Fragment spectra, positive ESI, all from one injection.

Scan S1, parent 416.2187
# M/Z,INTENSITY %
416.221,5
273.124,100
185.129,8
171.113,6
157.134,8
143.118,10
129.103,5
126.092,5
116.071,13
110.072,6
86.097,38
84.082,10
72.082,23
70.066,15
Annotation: Small ions: 126.092 C7H12NO+, 116.071 C5H10NO2+, 86.097 C5H12N+, 84.082 C5H10N+, 72.082 C4H10N+, 70.066 C4H8N+. Ranked ion formulas (unconfirmed): C22H30N3O5+, score 0.43. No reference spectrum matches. RT 9.3 min.

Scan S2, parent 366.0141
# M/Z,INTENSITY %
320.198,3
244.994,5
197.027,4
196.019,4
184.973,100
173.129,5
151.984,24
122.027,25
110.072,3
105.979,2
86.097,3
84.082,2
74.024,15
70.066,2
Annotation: Ranked ion formulas (unconfirmed): C15H13ClN3O2S2+, score 0.66. Assuming C15H13ClN3O2S2+: main product ions: 244.994 C12H6ClN2S+, 184.973 C7H5O2S2+, 151.984 C3H6NO2S2+, 122.027 C3H8NO2S+, 74.024 C2H4NO2+. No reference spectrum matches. RT 9.3 min.

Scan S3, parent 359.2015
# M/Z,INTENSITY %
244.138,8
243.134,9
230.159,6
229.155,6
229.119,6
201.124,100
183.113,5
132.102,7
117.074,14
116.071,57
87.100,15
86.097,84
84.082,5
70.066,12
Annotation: Likely formula C16H27N3O6 ([M+H]+, ion C16H28N3O6+). What was isolated is the M+1 isotope of that ion. RT 9.3 min.

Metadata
Source: Mus musculus
Mass spectrometer: Q-Exactive
Preparation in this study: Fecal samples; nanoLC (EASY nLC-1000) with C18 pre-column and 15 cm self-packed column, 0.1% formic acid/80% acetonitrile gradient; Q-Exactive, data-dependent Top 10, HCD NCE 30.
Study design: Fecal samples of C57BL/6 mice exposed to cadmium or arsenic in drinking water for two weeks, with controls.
Method: nanoLC Q-Exactive positive DDA
Time: 2 weeks exposure
Medium: drinking water
Strain: C57BL/6
Material: feces
Study: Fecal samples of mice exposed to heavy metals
